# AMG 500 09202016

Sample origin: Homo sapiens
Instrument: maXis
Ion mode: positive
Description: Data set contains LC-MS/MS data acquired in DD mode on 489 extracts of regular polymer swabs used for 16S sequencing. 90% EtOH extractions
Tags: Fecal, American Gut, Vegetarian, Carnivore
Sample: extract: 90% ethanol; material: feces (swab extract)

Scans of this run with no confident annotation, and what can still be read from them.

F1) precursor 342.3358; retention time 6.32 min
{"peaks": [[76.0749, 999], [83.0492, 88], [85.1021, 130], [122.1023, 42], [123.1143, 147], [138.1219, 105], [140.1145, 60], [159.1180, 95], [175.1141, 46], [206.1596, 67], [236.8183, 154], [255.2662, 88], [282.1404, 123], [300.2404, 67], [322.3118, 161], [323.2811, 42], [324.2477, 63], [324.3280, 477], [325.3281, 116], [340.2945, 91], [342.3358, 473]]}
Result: Ion C21H44NO2+, likely [M+H]+ of C21H43NO2; structure open.
Chance of each structure for C21H43NO2 [M+H]+: 0.45 N-(2-hydroxypropyl)octadecanamide, CCCCCCCCCCCCCCCCCC(=O)NCC(C)O; 0.55 other
Peak assignments: 76.0749 C3H10NO+; 83.0492 C5H7O+; 85.1021 C6H13+; 324.3280 C21H42NO+ loss of H2O; 342.3358 C21H44NO2+ precursor

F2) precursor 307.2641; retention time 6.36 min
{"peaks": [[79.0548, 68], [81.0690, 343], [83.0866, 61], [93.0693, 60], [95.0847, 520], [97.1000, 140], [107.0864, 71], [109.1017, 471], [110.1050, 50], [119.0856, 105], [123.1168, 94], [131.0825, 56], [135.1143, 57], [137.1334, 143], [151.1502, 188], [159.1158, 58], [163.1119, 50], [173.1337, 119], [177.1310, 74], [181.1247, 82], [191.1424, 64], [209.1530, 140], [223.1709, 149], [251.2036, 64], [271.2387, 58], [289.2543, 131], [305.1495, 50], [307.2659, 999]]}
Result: Ion C20H35O2+, likely [M+H]+ of C20H34O2; structure open.

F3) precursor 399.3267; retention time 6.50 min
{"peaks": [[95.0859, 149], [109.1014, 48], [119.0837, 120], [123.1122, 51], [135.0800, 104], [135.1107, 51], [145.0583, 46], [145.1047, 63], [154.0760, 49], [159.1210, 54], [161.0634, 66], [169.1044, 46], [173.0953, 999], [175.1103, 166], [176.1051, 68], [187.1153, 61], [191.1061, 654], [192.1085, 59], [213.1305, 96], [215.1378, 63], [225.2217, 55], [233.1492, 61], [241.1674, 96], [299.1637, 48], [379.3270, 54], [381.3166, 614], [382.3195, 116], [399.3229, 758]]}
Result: Mass differences fit H2O to 381.3166. Small ions: 95.0859 C7H11+. Formula: undetermined. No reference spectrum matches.

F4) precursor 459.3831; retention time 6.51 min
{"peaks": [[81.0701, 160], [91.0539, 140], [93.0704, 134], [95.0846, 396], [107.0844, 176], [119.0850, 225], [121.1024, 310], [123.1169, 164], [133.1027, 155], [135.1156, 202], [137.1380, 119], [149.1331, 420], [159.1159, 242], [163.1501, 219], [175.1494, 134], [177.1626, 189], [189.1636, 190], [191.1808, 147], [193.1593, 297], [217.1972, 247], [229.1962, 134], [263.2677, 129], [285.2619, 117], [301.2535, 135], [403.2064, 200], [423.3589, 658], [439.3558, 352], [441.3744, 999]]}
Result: Ion C30H51O3+, likely [M+H]+ of C30H50O3; structure open.
Peak assignments: 81.0701 C6H9+; 91.0539 C7H7+; 93.0704 C7H9+; 119.0850 C9H11+; 121.1024 C9H13+; 123.1169 C9H15+; 149.1331 C11H17+; 175.1494 C13H19+; 189.1636 C14H21+; 191.1808 C14H23+; 193.1593 C13H21O+; 217.1972 C16H25+; 229.1962 C17H25+; 301.2535 C21H33O+; 441.3744 C30H49O2+ loss of H2O

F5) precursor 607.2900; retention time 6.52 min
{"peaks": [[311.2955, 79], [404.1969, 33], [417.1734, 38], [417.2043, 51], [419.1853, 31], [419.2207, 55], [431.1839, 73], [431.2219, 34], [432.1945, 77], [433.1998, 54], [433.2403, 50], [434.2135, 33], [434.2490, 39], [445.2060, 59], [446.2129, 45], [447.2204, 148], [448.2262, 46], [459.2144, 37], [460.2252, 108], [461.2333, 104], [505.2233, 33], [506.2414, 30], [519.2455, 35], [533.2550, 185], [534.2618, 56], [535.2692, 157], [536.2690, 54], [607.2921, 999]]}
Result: Ion C36H39N4O5+, likely [M+H]+ of C36H38N4O5; structure open.
Peak assignments: 404.1969 C24H26N3O3+; 417.2043 C25H27N3O3+•; 419.2207 C27H31O4+; 431.1839 C27H27O5+; 433.1998 C27H29O5+; 434.2135 C30H28NO2+; 434.2490 C31H32NO+; 445.2060 C29H25N4O+; 446.2129 C31H28NO2+; 459.2144 C27H29N3O4+•; 460.2252 C27H30N3O4+; 505.2233 C31H29N4O3+; 519.2455 C34H33NO4+•; 533.2550 C33H33N4O3+ loss of C3H6O2; 534.2618 C33H34N4O3+•; 535.2692 C33H35N4O3+ loss of C3H4O2; 536.2690 C34H36N2O4+•; 607.2921 C36H39N4O5+ precursor

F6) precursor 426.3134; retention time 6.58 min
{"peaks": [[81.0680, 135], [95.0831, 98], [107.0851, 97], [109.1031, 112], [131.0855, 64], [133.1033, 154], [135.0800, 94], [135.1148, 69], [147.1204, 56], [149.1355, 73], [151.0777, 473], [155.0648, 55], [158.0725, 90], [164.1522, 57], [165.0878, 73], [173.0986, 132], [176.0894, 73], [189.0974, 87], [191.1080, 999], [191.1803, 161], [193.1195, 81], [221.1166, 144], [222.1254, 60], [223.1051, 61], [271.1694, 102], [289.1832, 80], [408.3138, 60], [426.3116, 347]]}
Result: Small ions: 131.0855 C10H11+, 107.0851 C8H11+. Formula: undetermined. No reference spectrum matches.

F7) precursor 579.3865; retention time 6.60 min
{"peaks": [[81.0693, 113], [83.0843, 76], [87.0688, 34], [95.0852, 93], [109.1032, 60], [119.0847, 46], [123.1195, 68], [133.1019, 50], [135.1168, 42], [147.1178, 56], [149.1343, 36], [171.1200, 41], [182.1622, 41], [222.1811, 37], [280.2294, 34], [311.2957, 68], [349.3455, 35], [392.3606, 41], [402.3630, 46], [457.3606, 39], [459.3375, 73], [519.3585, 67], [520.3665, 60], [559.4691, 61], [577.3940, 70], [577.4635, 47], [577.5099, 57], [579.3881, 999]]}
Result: Small ions: 147.1178 C11H15+, 135.1168 C10H15+, 133.1019 C10H13+, 95.0852 C7H11+, 81.0693 C6H9+. Formula: undetermined. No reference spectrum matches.

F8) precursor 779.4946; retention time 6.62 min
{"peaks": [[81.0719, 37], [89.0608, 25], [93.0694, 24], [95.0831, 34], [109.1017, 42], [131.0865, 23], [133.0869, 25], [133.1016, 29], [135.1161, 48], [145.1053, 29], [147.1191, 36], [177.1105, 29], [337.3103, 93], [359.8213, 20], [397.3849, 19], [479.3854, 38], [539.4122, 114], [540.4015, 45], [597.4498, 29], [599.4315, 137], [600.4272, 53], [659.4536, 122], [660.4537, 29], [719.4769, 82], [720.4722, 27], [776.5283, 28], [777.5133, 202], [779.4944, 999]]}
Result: Mass differences fit C2H4O2 to 719.4769, C6H12O6 to 599.4315. Small ions: 133.1016 C10H13+, 133.0869 C6H13O3+, 131.0865 C10H11+, 109.1017 C8H13+, 93.0694 C7H9+, 89.0608 C4H9O2+. Formula: undetermined. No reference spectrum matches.

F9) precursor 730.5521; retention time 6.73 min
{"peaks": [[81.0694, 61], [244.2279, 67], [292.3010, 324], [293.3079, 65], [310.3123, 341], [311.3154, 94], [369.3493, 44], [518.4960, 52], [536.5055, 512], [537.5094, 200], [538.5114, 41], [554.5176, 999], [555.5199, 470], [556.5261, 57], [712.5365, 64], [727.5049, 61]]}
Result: [M+H]+ of C40H75NO10; a weak lead is CCCCCCC=CCCCCCCCCCC(O)C(COC1OC(C(=O)O)C(O)C(O)C1O)NC(=O)C(O)CCCCCCCCCCCC or something close to it.
Chance of each structure for C40H75NO10 [M+H]+: 0.65 CCCCCCC=CCCCCCCCCCC(O)C(COC1OC(C(=O)O)C(O)C(O)C1O)NC(=O)C(O)CCCCCCCCCCCC; 0.35 other
Peak assignments: 81.0694 C6H9+; 244.2279 C14H30NO2+; 292.3010 C20H38N+; 310.3123 C20H40NO+; 518.4960 C34H64NO2+; 536.5055 C34H66NO3+; 554.5176 C34H68NO4+; 712.5365 C40H74NO9+ loss of H2O

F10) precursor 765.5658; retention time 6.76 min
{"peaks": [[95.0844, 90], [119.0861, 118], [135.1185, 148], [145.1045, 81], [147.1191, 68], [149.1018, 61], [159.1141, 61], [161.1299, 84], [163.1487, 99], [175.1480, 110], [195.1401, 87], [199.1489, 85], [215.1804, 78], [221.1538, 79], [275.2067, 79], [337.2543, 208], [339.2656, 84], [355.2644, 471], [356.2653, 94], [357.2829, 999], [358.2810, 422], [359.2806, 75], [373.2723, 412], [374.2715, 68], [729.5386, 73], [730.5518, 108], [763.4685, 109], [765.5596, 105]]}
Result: Small ions: 163.1487 C12H19+, 119.0861 C9H11+. Formula: undetermined. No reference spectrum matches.

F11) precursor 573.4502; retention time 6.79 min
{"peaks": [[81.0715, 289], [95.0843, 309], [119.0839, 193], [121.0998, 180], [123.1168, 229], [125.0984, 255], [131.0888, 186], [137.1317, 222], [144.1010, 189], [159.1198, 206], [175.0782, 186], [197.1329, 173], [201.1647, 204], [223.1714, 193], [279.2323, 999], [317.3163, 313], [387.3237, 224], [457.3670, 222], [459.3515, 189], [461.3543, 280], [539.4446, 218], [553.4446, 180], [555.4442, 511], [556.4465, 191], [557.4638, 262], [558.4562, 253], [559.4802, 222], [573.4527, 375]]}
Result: Ion formula probably C36H61O5+. A better scan would help confirm this.

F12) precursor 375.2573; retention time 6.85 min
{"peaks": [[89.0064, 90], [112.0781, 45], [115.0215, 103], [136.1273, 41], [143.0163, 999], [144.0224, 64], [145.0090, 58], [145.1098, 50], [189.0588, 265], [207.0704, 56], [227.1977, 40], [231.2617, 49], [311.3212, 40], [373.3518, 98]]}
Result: Candidate ion formulas, none certain: C20H39O4S+ (43% of fragment height). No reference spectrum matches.

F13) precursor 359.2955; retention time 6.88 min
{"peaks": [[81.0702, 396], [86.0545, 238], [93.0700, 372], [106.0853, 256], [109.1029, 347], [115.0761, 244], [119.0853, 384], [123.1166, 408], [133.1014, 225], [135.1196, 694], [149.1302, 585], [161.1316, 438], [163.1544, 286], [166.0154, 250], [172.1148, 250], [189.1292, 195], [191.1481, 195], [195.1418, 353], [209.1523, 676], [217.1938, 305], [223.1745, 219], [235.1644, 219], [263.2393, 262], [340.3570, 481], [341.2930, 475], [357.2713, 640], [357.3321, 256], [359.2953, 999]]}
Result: The ion is C24H39O2+.

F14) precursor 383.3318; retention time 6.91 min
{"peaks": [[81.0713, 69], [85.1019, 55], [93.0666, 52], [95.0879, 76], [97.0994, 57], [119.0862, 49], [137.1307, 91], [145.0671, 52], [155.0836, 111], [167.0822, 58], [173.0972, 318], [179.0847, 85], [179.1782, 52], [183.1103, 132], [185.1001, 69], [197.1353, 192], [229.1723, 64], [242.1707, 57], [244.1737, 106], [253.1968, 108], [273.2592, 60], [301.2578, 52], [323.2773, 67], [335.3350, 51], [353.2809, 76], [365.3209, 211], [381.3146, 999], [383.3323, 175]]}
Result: The ion is C27H43O+.

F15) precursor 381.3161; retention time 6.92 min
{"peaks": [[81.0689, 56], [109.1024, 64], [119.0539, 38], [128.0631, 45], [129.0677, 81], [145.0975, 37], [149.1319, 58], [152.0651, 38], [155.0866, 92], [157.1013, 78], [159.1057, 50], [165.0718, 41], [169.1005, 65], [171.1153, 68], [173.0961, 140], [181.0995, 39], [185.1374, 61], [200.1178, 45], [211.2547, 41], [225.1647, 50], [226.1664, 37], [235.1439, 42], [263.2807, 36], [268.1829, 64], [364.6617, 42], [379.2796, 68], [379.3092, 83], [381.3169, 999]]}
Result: Small ions: 157.1013 C12H13+, 155.0866 C12H11+, 145.0975 C6H13N2O2+, 109.1024 C8H13+. Formula: undetermined. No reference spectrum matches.

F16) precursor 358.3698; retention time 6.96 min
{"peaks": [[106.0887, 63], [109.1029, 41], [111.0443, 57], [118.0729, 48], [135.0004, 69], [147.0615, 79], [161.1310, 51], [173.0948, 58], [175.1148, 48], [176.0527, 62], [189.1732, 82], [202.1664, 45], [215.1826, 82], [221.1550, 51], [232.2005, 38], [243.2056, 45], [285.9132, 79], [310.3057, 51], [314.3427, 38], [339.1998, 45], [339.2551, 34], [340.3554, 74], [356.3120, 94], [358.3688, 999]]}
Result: Ion formula probably C22H48NO2+.

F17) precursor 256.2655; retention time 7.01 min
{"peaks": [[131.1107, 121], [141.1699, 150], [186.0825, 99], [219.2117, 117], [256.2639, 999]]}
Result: Ion formula probably C16H34NO+. A better scan would help confirm this.

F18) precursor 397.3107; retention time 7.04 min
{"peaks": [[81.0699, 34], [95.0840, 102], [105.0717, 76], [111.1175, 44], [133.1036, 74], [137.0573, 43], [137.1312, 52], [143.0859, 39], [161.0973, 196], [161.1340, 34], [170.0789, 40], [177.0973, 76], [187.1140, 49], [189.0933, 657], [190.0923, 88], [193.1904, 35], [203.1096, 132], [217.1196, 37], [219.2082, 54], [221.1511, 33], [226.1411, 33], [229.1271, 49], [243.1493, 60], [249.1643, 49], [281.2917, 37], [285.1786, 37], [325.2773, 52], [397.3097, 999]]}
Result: Ion formula probably C27H41O2+. A better scan would help confirm this.

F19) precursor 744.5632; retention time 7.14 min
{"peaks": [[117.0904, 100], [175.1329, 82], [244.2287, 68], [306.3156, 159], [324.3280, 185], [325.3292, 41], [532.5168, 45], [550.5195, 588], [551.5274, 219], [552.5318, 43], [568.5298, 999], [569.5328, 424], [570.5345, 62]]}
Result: Ion C41H78NO10+, likely [M+H]+ of C41H77NO10; structure open.
Chance of each structure for C41H77NO10 [M+H]+: 0.30 CCCCCCCCCCCCC(O)C(=O)NC(COC1OC(C(=O)O)C(O)C(O)C1O)C(O)CCCCCCCCCC1CC1CCCCCC; 0.04 CCCCCCCCCCCCC(O)C(=O)NC(COC1OC(C(=O)O)C(O)C(O)C1O)C(O)CCCCCCCCCC1(CCCCCC)CC1; 0.66 other
Peak assignments: 117.0904 C6H13O2+; 175.1329 C9H19O3+; 244.2287 C14H30NO2+; 306.3156 C21H40N+; 324.3280 C21H42NO+; 550.5195 C35H68NO3+; 568.5298 C35H70NO4+
